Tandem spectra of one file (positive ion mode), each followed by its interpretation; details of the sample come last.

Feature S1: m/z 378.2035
'84.0445': 10 "C4H6NO+", '84.0813': 16 "C5H10N+", '85.0899': 8, '88.0387': 8 "C3H6NO2+", '110.0726': 20, '112.1018': 7, '116.0714': 94 "C5H10NO2+", '117.0740': 10, '120.0813': 9 "C8H10N+", '129.0729': 6, '129.1018': 15 "C6H13N2O+", '135.0926': 8 "C8H11N2+", '136.0748': 98, '176.0805': 24, '190.1278': 9, '221.1008': 17, '233.1283': 28 "C13H17N2O2+", '235.1435': 100 "C13H19N2O2+", '236.1556': 7, '248.1131': 8, '249.0936': 18, '250.1071': 8 "C13H16NO4+", '261.1303': 7, '263.1374': 46, '292.1317': 6, '292.1630': 9, '329.0863': 7, '378.2084': 8
Assignment: Ion formula probably C19H28N3O5+. Likely class: Carboxylic acids and derivatives. (p = 0.60). Eluted at 2.0 min.
Possible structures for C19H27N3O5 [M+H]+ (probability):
Val-Tyr-Pro, CC(C)C(N)C(=O)NC(Cc1ccc(O)cc1)C(=O)N1CCCC1C(=O)O 20%
Tyr-Val-Pro, CC(C)C(NC(=O)C(N)Cc1ccc(O)cc1)C(=O)N1CCCC1C(=O)O 9%
CC(C)C(NC(=O)C(N)Cc1ccccc1O)C(=O)N1CCCC1C(=O)O (in silico) 3%
not listed 68%

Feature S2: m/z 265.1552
'84.0435': 5 "C4H6NO+", '84.0806': 6 "C5H10N+", '86.0955': 26, '91.0530': 5, '116.0694': 9, '120.0816': 60 "C8H10N+", '121.0831': 5, '129.1017': 6 "C6H13N2O+", '130.0670': 5, '130.0855': 4 "C6H12NO2+", '149.0592': 5 "C9H9O2+", '157.1340': 20 "C8H17N2O+", '166.0866': 100 "C9H12NO2+ (C5H9NO lost)", '167.0893': 10, '167.1139': 4, '185.1295': 6 "C9H17N2O2+ (C5H4O lost)", '191.1268': 5, '207.0706': 4, '211.1488': 5, '219.1452': 4, '226.1527': 5, '243.0810': 4, '244.1674': 10, '245.0910': 6, '245.1664': 7, '246.0960': 10, '263.1056': 5, '265.1548': 45 "C14H21N2O3+ (precursor)"
Assignment: Likely formula C14H20N2O3 ([M+H]+, ion C14H21N2O3+). This scan alone may not settle the call. (p = 0.78). Eluted at 2.0 min.

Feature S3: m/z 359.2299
'84.0447': 21 "C4H6NO+", '84.0811': 30 "C5H10N+", '85.0799': 7, '86.0957': 40 "C5H12N+", '98.0595': 8 "C5H8NO+", '110.0711': 68 "C5H8N3+", '116.0709': 100 "C5H10NO2+", '117.0713': 7, '129.1021': 64 "C6H13N2O+", '143.1230': 7, '152.0824': 8 "C7H10N3O+", '157.0971': 13 "C7H13N2O2+", '166.0598': 7, '171.1134': 25 "C8H15N2O2+", '172.1175': 7, '176.1152': 13, '189.1225': 27, '205.1213': 6, '230.1466': 6, '246.1428': 18, '253.1350': 7, '270.1793': 26, '289.1601': 39, '305.1756': 13, '305.6707': 8, '321.1691': 6, '336.1110': 7, '359.2309': 11 "C16H31N4O5+ (precursor)"
Assignment: Likely formula C16H30N4O5 ([M+H]+, ion C16H31N4O5+). Likely class: Polypeptides. This scan alone may not settle the call. (p = 0.90). Eluted at 2.0 min.

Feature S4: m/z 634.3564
'84.0807': 14 "C5H10N+", '86.0969': 19 "C5H12N+", '129.1029': 40 "C6H13N2O+", '136.0734': 11, '147.0763': 19 "C5H11N2O3+", '159.0769': 14 "C6H11N2O3+", '187.0711': 17 "C7H11N2O4+", '199.1063': 8, '217.0852': 8, '227.1042': 14 "C11H11N6+", '229.1166': 16 "C8H15N5O3+•", '244.1304': 100, '245.1329': 11, '256.1683': 13 "C15H20N4+•", '292.1665': 10 "C15H22N3O3+", '300.1560': 25, '334.1606': 8 "C13H24N3O7+", '343.1999': 8, '344.1814': 40 "C15H26N3O6+", '345.1892': 6 "C13H25N6O5+", '371.2377': 8, '391.2353': 24 "C20H31N4O4+", '399.2233': 25 "C18H31N4O6+", '431.2156': 8 "C18H31N4O8+", '528.2648': 15, '631.2959': 9, '632.2986': 6, '634.3572': 71 "C30H48N7O8+ (precursor)"
Assignment: Ion formula probably C30H48N7O8+. (p = 0.52). Eluted at 1.9 min.
Possible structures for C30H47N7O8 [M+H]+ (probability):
CC(C)C(NC(=O)C(CCCCN)NC(=O)C(N)Cc1ccc(O)cc1)C(=O)N1CCCC1C(=O)NC(CCC(N)=O)C(=O)O (in silico) 13%
not listed 87%

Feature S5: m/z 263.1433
'84.0799': 12, '86.0960': 67 "C5H12N+", '87.0996': 13, '98.0615': 15, '104.0533': 100 "C4H10NS+", '116.0702': 35 "C5H10NO2+", '120.0800': 76 "C8H10N+", '121.0835': 17, '126.0556': 23 "C6H8NO2+", '129.0796': 13, '129.1033': 19 "C6H13N2O+", '130.0208': 11, '130.0797': 19, '136.0764': 19 "C8H10NO+", '147.1122': 35 "C6H15N2O2+", '157.0943': 11, '157.1304': 83, '171.1140': 24 "C8H15N2O2+ (C3H8OS lost)", '184.0648': 16, '185.1310': 15, '189.0747': 11, '206.0967': 11, '215.1426': 17, '219.0382': 10, '226.1522': 14, '229.1662': 13, '244.1645': 51, '251.0721': 14
Assignment: Likely formula C11H22N2O3S ([M+H]+, ion C11H23N2O3S+). Likely class: Carboxylic acids and derivatives. This scan alone may not settle the call. (p = 0.76). Eluted at 1.9 min.
Possible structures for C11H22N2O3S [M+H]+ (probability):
methionylisoleucine, CCC(C)C(NC(=O)C(N)CCSC)C(=O)O 27%
Met-Leu, CSCCC(N)C(=O)NC(CC(C)C)C(=O)O 3%
not listed 70%

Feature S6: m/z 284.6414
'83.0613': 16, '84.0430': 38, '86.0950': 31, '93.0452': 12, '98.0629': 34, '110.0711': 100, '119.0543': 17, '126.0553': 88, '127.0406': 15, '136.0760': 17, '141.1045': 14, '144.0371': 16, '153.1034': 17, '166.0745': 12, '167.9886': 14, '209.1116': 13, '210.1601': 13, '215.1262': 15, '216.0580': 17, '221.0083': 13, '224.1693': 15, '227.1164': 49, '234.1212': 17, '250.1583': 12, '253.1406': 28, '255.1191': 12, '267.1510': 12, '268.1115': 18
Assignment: Formula: undetermined. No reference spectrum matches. Eluted at 1.9 min.

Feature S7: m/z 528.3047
'86.0959': 15 "C5H12N+", '130.0528': 4, '134.0726': 3, '147.0741': 5, '171.1148': 15, '181.0976': 9 "C9H13N2O2+", '183.1501': 72 "C10H19N2O+", '184.1539': 6, '199.1079': 9 "C9H15N2O3+", '211.1451': 34 "C11H19N2O2+", '213.0885': 4, '215.1408': 8, '217.1197': 100, '218.1206': 14, '219.1291': 4, '251.1424': 4, '266.1820': 5 "C9H24N5O4+", '268.1679': 6, '300.1577': 5, '312.1943': 86 "C17H28O5+•", '313.1957': 17, '318.1671': 55 "C13H24N3O6+", '319.1703': 9, '341.2134': 6, '365.2167': 4, '413.2448': 4, '510.2931': 12 "C24H40N5O7+ (H2O lost)", '528.3038': 96 "C24H42N5O8+ (precursor)"
Assignment: Likely formula C24H41N5O8 ([M+H]+, ion C24H42N5O8+). Likely class: Polypeptides. (p = 0.97). Eluted at 1.9 min.
Possible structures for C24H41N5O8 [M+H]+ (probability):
CC(C)CC(NC(=O)C1CCCN1)C(=O)NC(C(=O)N1CCCC1C(=O)NC(C(=O)O)C(C)O)C(C)O (in silico) 13%
CCC(C)C(NC(=O)C1CCCN1)C(=O)NC(C(=O)N1CCCC1C(=O)NC(C(=O)O)C(C)O)C(C)O (in silico) 5%
not listed 82%

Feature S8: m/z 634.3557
'86.0965': 30 "C5H12N+", '102.0545': 8 "C4H8NO2+", '129.1037': 36, '130.0523': 11 "C8H6N2+•", '147.0781': 18, '173.0892': 8, '199.1081': 12 "C9H15N2O3+", '227.1043': 19 "C11H11N6+", '229.1165': 20 "C8H15N5O3+•", '244.1292': 93 "C10H18N3O4+", '245.1334': 10, '256.1689': 8, '292.1668': 9 "C15H22N3O3+", '300.1568': 36, '328.1655': 11 "C18H22N3O3+", '334.1597': 11 "C25H20N+", '343.1974': 9 "C15H27N4O5+", '344.1824': 61, '345.1812': 14 "C19H25N2O4+", '371.2294': 13 "C17H31N4O5+", '391.2383': 17 "C25H31N2O2+", '399.2249': 29 "C18H31N4O6+", '429.1917': 9 "C24H29O7+", '431.2096': 16, '514.2133': 12, '528.2679': 21 "C26H36N6O6+•", '631.2966': 21, '634.3542': 100 "C30H48N7O8+ (precursor)"
Assignment: Ion formula probably C30H48N7O8+. (p = 0.52). Eluted at 1.9 min.
Possible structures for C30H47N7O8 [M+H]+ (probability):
CC(C)C(NC(=O)C(CCCCN)NC(=O)C(N)Cc1ccc(O)cc1)C(=O)N1CCCC1C(=O)NC(CCC(N)=O)C(=O)O (in silico) 13%
not listed 87%

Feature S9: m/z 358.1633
'84.0439': 28 "C4H6NO+", '84.0806': 28 "C5H10N+", '86.0966': 25 "C5H12N+", '110.0709': 64 "C5H8N3+", '116.0706': 100 "C5H10NO2+", '117.0747': 5, '129.1019': 41 "C6H13N2O+", '130.1053': 6, '134.0442': 16 "C4H8NO4+", '156.0776': 9 "C6H10N3O2+", '171.1137': 8 "C8H15N2O2+", '176.1189': 14 "C10H14N3+", '181.0635': 4, '197.1276': 10, '207.1482': 6, '223.1580': 5, '226.1207': 7, '235.1206': 8, '239.1454': 7, '251.1547': 9, '253.1277': 8 "C10H21O7+", '270.1783': 5, '289.1601': 31, '303.1565': 11, '305.1700': 5, '312.1600': 6, '351.2482': 4, '355.1725': 5
Assignment: Ion formula probably C15H24N3O7+. This scan alone may not settle the call. (p = 0.80). Eluted at 1.9 min.

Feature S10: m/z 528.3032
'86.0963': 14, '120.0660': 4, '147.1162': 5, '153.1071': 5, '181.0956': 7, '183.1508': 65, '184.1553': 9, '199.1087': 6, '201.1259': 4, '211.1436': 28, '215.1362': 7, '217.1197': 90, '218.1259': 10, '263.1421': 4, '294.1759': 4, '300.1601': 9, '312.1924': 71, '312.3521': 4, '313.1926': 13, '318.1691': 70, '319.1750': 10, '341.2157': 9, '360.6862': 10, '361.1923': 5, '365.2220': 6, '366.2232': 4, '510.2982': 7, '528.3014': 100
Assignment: Likely formula C24H41N5O8 ([M+H]+, ion C24H42N5O8+). Eluted at 1.9 min.

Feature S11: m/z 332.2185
'84.0815': 2, '85.0395': 3, '86.0965': 16 "C5H12N+", '101.0731': 3, '118.0860': 3, '120.0641': 5, '141.1024': 11 "C7H13N2O+", '142.1036': 2, '142.1197': 2, '143.1202': 2, '144.0672': 8, '169.0944': 3, '178.0561': 3, '187.1444': 100 "C9H19N2O2+", '188.1484': 6, '205.0679': 2, '206.0600': 4, '211.1103': 23, '212.1123': 3, '215.1380': 31, '217.0841': 2, '231.1698': 4 "C11H23N2O3+", '266.1508': 3, '312.1565': 16, '313.1584': 4, '313.1811': 2, '317.0832': 2, '330.2057': 2
Assignment: Likely formula C15H29N3O5 ([M+H]+, ion C15H30N3O5+). This scan alone may not settle the call. (p = 0.89). Eluted at 2.0 min.

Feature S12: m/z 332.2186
'85.0389': 3, '86.0965': 22 "C5H12N+", '96.0781': 2, '101.0698': 4, '120.0642': 7, '126.0858': 2, '126.1217': 2, '141.1013': 5, '142.1223': 7 "C8H16NO+", '143.1170': 4, '149.0630': 1, '169.0946': 5, '171.0677': 2, '178.0616': 3, '187.1449': 100 "C9H19N2O2+", '188.1476': 7, '189.1535': 2, '206.0607': 2, '211.1097': 13, '215.1059': 3, '215.1389': 32 "C10H19N2O3+", '216.1454': 4, '231.1723': 5, '285.1611': 2, '305.1171': 2, '312.1578': 12, '313.1610': 2, '330.1683': 5
Assignment: Likely formula C15H29N3O5 ([M+H]+, ion C15H30N3O5+). This scan alone may not settle the call. (p = 0.89). Eluted at 2.0 min.

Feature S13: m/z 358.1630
'84.0437': 28 "C4H6NO+", '84.0804': 25 "C5H10N+", '86.0965': 26 "C5H12N+", '93.0456': 5 "C5H5N2+", '102.0538': 6, '110.0711': 61 "C5H8N3+", '116.0710': 100 "C5H10NO2+", '117.0744': 8, '129.1025': 52 "C6H13N2O+", '134.0444': 20 "C4H8NO4+", '156.0765': 11 "C6H10N3O2+", '166.0622': 8 "C7H8N3O2+", '176.1183': 12 "C10H14N3+", '181.0621': 7, '197.1288': 15 "C10H17N2O2+", '209.0955': 5, '225.1231': 6 "C11H17N2O3+", '226.1218': 8, '234.1260': 5, '235.1206': 11 "C13H17NO3+•", '251.1526': 9, '289.1605': 31, '303.1588': 17, '305.1675': 15, '312.1623': 5, '351.6842': 8, '352.1777': 5, '355.1583': 6
Assignment: Ion formula probably C15H24N3O7+. This scan alone may not settle the call. (p = 0.77). Eluted at 1.9 min.

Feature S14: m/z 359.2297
'83.0596': 6 "C4H7N2+", '84.0438': 20 "C4H6NO+", '84.0812': 23 "C5H10N+", '86.0961': 22 "C5H12N+", '93.0443': 8 "C5H5N2+", '110.0713': 52 "C5H8N3+", '116.0709': 100 "C5H10NO2+", '117.0756': 7, '129.1023': 31 "C6H13N2O+", '156.0772': 7 "C6H10N3O2+", '157.0969': 12 "C7H13N2O2+", '166.0604': 8 "C7H8N3O2+", '171.1135': 12 "C8H15N2O2+", '176.1165': 7, '178.1373': 6, '189.1240': 16 "C8H17N2O3+", '209.0960': 5, '226.1194': 6 "C10H16N3O3+", '239.1457': 6, '244.1290': 5 "C10H18N3O4+", '246.1462': 10, '251.1467': 7, '253.1309': 10, '270.1842': 14 "C16H22N4+•", '289.1592': 27, '303.1558': 18, '305.1725': 10, '355.1662': 5
Assignment: Likely formula C16H30N4O5 ([M+H]+, ion C16H31N4O5+). This scan alone may not settle the call. (p = 0.89). Eluted at 1.9 min.

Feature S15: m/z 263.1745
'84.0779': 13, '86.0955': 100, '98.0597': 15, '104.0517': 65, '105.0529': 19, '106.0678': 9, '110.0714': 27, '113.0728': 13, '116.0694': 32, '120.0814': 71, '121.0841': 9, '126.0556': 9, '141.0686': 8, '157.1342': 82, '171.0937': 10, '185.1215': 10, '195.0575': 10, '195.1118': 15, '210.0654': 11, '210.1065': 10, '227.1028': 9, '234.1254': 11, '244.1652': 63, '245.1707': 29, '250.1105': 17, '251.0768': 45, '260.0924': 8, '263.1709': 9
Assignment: Mass differences fit C5H8 to 195.1118. Fragments with one fitting formula: 157.1342 C8H17N2O+, 126.0556 C6H8NO2+, 120.0814 C8H10N+, 98.0597 C5H8NO+. Formula: undetermined. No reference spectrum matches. Eluted at 1.9 min.

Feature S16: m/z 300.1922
'83.0613': 5 "C4H7N2+", '84.0811': 12 "C5H10N+", '86.0961': 60 "C5H12N+", '102.0540': 7, '104.0517': 4, '110.0714': 13 "C5H8N3+", '116.0702': 100 "C5H10NO2+", '117.0723': 16, '119.0733': 5, '126.0519': 7, '129.1059': 8, '129.1233': 4, '142.1357': 4, '144.0806': 5 "C10H10N+", '156.0782': 6, '157.0970': 11 "C7H13N2O2+", '157.1355': 69, '163.0699': 5, '166.1021': 4, '185.1280': 34 "C9H17N2O2+", '197.1305': 5, '198.1275': 8, '205.1076': 5, '225.0356': 5, '227.1256': 9, '249.0847': 5, '288.1937': 5, '291.1573': 5
Assignment: Ion formula probably C14H26N3O4+. Likely class: Carboxylic acids and derivatives. (p = 0.60). Eluted at 2.0 min.
Possible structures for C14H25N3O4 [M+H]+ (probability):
Leu-Ala-Pro, CC(C)CC(N)C(=O)NC(C)C(=O)N1CCCC1C(=O)O 15%
Ala-Ile-Pro, CCC(C)C(NC(=O)C(C)N)C(=O)N1CCCC1C(=O)O 12%
Ile-Ala-Pro, CCC(C)C(N)C(=O)NC(C)C(=O)N1CCCC1C(=O)O 8%
Ala-Leu-Pro, CC(C)CC(NC(=O)C(C)N)C(=O)N1CCCC1C(=O)O 7%
not listed 58%

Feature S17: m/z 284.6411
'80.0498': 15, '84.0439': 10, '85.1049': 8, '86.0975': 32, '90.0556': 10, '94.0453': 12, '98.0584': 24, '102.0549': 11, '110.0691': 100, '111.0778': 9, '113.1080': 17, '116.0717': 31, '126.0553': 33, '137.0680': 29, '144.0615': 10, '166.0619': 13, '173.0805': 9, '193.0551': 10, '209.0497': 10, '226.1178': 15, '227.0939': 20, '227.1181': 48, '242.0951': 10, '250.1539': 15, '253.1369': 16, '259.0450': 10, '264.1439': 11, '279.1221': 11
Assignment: Fragments with one fitting formula: 84.0439 C4H6NO+, 80.0498 C5H6N+. Formula: undetermined. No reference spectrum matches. Eluted at 1.9 min.

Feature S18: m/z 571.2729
'86.0957': 8 "C5H12N+", '102.0558': 4, '120.0798': 8, '129.1024': 5 "C6H13N2O+", '143.0451': 5 "C5H7N2O3+", '147.0756': 6, '156.1025': 4 "C8H14NO2+", '185.0569': 26, '186.0612': 4, '187.1082': 100 "C8H15N2O3+", '188.1131': 11, '201.1226': 12, '226.1201': 4, '240.0978': 11 "C10H14N3O4+", '244.1298': 8 "C10H18N3O4+", '245.1304': 6, '262.0973': 4 "C16H12N3O+", '268.0916': 19 "C9H12N6O4+•", '269.0963': 5, '286.1038': 19 "C11H16N3O6+", '331.1631': 6, '357.1776': 7 "C15H25N4O6+", '367.1622': 27 "C16H23N4O6+", '368.1689': 5, '385.1742': 16 "C18H27NO8+•", '386.1800': 4, '428.2105': 3, '569.3095': 4
Assignment: Likely formula C24H38N6O10 ([M+H]+, ion C24H39N6O10+). This scan alone may not settle the call. (p = 0.78). Eluted at 2.0 min.

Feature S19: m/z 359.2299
'83.0608': 7 "C4H7N2+", '84.0455': 15, '84.0802': 19 "C5H10N+", '86.0962': 41 "C5H12N+", '110.0707': 51 "C5H8N3+", '116.0706': 100 "C5H10NO2+", '129.1008': 52, '136.0743': 7, '152.0831': 6, '156.0821': 7, '157.0950': 10, '166.0609': 9 "C7H8N3O2+", '171.1136': 33 "C8H15N2O2+", '176.1220': 10, '189.1237': 25 "C8H17N2O3+", '223.1564': 6 "C11H19N4O+", '242.1819': 9, '246.1497': 12 "C15H20NO2+", '251.1546': 8, '253.1329': 6, '270.1851': 19 "C16H22N4+•", '281.1637': 8, '282.1657': 9, '289.1611': 23, '305.1728': 14 "C16H23N3O3+•", '352.1774': 10, '355.1570': 7, '359.2321': 14 "C16H31N4O5+ (precursor)"
Assignment: Likely formula C16H30N4O5 ([M+H]+, ion C16H31N4O5+). This scan alone may not settle the call. (p = 0.88). Eluted at 2.0 min.

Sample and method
Source: Escherichia coli
Mass spectrometer: maXis 4G
Preparation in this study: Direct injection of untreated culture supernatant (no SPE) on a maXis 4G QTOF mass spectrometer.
Extract: untreated, no SPE
Material: culture supernatant
Method: direct injection, maXis 4G
Setting: American Gut bloom isolates
Study: AMG Bloom Attack untreated supernatant
Keywords: bloom, bacteria, cultures
Accession: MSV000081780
